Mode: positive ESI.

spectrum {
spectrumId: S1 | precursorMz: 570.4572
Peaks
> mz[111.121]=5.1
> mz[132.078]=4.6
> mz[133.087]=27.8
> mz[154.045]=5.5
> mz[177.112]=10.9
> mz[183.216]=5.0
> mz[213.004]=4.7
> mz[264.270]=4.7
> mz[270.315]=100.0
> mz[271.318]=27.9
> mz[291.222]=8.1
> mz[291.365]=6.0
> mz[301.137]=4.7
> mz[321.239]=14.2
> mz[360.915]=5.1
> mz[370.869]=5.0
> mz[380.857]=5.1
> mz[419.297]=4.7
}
Tentative composition C29H64NO9+. Likely class: Organooxygen compounds. A better scan would help confirm this. Retention time: 429 s.
Peaks:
  270.315 C18H40N+
  177.112 C8H17O4+
  133.087 C6H13O3+

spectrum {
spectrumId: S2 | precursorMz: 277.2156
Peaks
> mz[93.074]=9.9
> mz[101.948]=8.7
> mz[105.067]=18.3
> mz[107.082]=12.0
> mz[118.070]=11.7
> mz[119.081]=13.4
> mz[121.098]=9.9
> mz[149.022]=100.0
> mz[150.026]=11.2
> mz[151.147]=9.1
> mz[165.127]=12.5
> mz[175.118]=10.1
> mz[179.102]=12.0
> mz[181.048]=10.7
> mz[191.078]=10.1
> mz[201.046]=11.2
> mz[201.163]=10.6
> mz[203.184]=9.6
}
Tentative composition C18H29O2+. Some main peaks are unassigned, so the spectrum may be mixed. Retention time: 393 s.

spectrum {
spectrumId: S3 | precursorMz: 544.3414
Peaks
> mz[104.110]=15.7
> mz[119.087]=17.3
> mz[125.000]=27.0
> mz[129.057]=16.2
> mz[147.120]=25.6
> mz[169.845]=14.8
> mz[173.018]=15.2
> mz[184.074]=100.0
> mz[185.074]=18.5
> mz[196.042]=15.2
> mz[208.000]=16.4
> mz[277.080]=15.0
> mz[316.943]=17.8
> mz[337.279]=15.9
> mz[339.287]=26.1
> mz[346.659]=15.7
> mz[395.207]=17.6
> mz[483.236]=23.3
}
Tentative composition C28H51NO7P+. A better scan would help confirm this. Retention time: 358 s.

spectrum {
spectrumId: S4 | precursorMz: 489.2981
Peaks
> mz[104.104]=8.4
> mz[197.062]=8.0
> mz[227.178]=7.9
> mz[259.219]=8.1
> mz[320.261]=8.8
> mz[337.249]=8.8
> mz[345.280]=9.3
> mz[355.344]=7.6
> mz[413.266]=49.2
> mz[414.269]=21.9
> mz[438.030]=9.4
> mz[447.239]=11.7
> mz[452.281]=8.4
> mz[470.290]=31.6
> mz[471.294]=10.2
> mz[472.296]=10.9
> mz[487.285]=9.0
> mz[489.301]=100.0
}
Not annotated. Retention time: 281 s.

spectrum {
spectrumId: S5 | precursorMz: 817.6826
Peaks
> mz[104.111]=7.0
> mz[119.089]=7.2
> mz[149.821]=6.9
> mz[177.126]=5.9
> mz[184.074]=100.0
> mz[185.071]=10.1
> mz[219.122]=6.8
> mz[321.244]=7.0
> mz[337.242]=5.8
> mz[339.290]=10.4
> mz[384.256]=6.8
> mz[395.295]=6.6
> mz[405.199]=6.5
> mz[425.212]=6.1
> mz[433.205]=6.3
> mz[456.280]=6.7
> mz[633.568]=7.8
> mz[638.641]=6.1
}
Tentatively the lipid SM 41:1;O3 (C46H93N2O7P, [M+H]+). A better scan would help confirm this. Retention time: 366 s.
Peaks:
  638.641 C41H84NO3+ (loss of C5H10NO4P)
  395.295 C27H39O2+
  184.074 C5H15NO4P+

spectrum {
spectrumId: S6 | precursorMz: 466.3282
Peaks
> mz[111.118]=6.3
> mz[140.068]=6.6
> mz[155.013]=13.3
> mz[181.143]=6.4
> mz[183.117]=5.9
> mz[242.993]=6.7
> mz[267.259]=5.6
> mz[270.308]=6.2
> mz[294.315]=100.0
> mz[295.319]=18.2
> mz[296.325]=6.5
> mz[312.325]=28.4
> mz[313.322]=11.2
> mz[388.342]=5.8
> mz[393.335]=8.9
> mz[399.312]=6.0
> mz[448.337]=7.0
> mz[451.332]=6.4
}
Probably LPE O-18:1, C23H48NO6P, as [M+H]+. Retention time: 420 s.
Peaks:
  312.325 C20H42NO+ (loss of C3H7O5P)
  294.315 C20H40N+ (loss of C3H9O6P)
  183.117 C14H15+

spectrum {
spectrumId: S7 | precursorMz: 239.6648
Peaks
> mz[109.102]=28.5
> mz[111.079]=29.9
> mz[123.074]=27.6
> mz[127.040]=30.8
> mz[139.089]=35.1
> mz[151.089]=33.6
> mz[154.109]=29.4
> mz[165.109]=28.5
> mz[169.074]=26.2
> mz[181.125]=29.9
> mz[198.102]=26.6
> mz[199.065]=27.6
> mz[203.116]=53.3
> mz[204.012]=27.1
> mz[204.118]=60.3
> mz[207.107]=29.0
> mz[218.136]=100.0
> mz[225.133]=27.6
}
No confident match or formula. Retention time: 380 s.

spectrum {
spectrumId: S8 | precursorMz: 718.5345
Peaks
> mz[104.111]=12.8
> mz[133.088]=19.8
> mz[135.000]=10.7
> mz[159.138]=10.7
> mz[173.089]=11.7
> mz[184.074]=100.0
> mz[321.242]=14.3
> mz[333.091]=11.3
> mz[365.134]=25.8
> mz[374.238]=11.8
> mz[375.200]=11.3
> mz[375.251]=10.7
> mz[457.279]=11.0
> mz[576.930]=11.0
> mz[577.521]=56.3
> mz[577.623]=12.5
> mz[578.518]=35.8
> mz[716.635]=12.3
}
Tentative composition C39H77NO8P+. Likely class: Glycerophospholipids. Retention time: 391 s.
Peaks:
  577.521 C37H69O4+ (loss of C2H8NO4P)
  375.251 C23H35O4+
  321.242 C20H33O3+
  184.074 C5H15NO4P+
  159.138 C9H19O2+

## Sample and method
Study organism: Pseudomonas aeruginosa group
MS platform: maXis
This injection: setting: pH 5.5; health: cystic fibrosis; material: sputum culture in artificial CF medium
Data set: WinCF pH Experiments
Accession: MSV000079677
